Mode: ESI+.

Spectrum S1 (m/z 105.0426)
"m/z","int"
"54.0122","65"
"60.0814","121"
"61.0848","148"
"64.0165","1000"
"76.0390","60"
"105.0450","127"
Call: Small ions: 76.0390 C2H6NO2+. Observed at 15.4 min.

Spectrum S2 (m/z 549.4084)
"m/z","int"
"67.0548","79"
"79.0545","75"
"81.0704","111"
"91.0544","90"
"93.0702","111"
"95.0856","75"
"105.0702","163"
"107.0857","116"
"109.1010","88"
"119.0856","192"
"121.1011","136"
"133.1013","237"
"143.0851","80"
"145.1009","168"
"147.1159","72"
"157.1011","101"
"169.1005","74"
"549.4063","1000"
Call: Small ions: 157.1011 C12H13+, 133.1013 C10H13+, 121.1011 C9H13+, 119.0856 C9H11+, 109.1010 C8H13+, 107.0857 C8H11+, 105.0702 C8H9+, 95.0856 C7H11+, 93.0702 C7H9+, 91.0544 C7H7+, 81.0704 C6H9+, 79.0545 C6H7+, 67.0548 C5H7+. Observed at 14.9 min.

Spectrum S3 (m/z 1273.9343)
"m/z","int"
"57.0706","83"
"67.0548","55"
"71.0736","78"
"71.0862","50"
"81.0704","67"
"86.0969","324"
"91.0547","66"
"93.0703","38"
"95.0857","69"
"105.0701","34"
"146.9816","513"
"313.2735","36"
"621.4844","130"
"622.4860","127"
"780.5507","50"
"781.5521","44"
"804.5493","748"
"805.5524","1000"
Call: Small ions: 95.0857 C7H11+, 91.0547 C7H7+, 86.0969 C5H12N+, 81.0704 C6H9+, 67.0548 C5H7+. Observed at 14.5 min.

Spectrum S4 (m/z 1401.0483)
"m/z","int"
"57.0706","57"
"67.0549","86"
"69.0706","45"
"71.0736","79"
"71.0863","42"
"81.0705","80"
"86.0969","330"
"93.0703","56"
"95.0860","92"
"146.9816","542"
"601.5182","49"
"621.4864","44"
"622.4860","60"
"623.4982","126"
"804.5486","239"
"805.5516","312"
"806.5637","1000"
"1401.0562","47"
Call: Small ions: 95.0860 C7H11+, 93.0703 C7H9+, 86.0969 C5H12N+, 81.0705 C6H9+, 67.0549 C5H7+. Observed at 15.2 min.

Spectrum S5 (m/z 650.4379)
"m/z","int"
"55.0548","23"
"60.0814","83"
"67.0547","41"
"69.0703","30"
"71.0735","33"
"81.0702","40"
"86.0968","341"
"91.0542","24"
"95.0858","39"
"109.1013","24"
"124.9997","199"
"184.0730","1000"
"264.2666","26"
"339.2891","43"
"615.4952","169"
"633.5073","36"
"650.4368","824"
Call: Candidate ion formulas, none certain: C33H65NO9P+ 0.71. The first would be C33H64NO9P as [M+H]+. Under C33H65NO9P+: fragments: 339.2891 C21H39O3+, 184.0730 C5H15NO4P+, 124.9997 C2H6O4P+, 86.0968 C5H12N+, 67.0547 C5H7+, 60.0814 C3H10N+. Observed at 14.7 min.

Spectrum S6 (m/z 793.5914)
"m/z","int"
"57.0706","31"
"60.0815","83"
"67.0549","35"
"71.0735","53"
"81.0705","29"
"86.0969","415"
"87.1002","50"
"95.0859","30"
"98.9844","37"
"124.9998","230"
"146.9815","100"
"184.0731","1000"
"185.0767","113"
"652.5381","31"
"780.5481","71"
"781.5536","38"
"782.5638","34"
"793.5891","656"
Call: Probably PC O-38:6, C46H82NO7P, as [M+H]+. What was isolated is the M+1 isotope of that ion. Observed at 14.8 min.

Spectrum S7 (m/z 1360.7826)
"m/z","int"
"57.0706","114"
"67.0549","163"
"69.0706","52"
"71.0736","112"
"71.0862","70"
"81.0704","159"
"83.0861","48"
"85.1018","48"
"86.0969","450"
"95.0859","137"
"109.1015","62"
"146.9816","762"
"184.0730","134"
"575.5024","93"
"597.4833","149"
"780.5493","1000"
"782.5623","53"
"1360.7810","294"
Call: Small ions: 109.1015 C8H13+, 95.0859 C7H11+, 86.0969 C5H12N+, 81.0704 C6H9+, 71.0862 C5H11+, 69.0706 C5H9+, 67.0549 C5H7+. Observed at 15.0 min.

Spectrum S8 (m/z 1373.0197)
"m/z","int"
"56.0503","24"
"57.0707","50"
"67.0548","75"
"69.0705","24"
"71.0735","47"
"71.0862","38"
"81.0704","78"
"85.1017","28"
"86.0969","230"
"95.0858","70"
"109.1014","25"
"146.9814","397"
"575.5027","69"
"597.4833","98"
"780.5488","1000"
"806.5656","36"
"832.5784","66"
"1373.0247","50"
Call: Small ions: 95.0858 C7H11+, 86.0969 C5H12N+, 81.0704 C6H9+, 67.0548 C5H7+. Observed at 14.6 min.

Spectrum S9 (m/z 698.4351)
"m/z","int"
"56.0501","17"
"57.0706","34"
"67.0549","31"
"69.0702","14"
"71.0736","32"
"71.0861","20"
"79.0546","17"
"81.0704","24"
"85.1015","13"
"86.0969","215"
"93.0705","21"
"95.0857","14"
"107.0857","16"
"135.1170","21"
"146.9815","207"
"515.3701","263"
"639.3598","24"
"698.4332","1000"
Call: Small ions: 135.1170 C10H15+, 107.0857 C8H11+, 95.0857 C7H11+, 93.0705 C7H9+, 86.0969 C5H12N+, 85.1015 C6H13+, 81.0704 C6H9+, 79.0546 C6H7+, 71.0861 C5H11+, 69.0702 C5H9+, 67.0549 C5H7+, 56.0501 C3H6N+. Observed at 15.4 min.

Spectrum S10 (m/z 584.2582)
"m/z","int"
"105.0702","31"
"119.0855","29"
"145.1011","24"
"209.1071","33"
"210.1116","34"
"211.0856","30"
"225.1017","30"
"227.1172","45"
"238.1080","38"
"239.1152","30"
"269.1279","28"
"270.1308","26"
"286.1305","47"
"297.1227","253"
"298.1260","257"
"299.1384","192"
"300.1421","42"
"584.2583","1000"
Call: Small ions: 145.1011 C11H13+, 119.0855 C9H11+, 105.0702 C8H9+. Observed at 15.0 min.

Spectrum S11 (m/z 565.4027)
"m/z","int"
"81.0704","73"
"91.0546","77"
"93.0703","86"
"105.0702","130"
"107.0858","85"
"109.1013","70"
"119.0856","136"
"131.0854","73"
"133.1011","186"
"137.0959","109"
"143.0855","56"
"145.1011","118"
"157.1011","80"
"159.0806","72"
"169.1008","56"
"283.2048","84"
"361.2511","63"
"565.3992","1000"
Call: Small ions: 157.1011 C12H13+, 145.1011 C11H13+, 143.0855 C11H11+, 133.1011 C10H13+, 131.0854 C10H11+, 119.0856 C9H11+, 109.1013 C8H13+, 107.0858 C8H11+, 105.0702 C8H9+, 93.0703 C7H9+, 91.0546 C7H7+, 81.0704 C6H9+. Observed at 14.9 min.

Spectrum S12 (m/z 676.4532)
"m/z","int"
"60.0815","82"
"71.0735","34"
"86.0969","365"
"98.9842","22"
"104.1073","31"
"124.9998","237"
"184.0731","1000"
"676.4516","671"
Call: Small ions: 86.0969 C5H12N+, 60.0815 C3H10N+. Candidate ion formulas, none certain: C35H67NO9P+ 0.49. Observed at 15.1 min.

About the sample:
Organism: Homo sapiens
Study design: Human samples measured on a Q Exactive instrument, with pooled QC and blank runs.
Method: Q Exactive
Title: data grenoble-08-06-2020-blabla
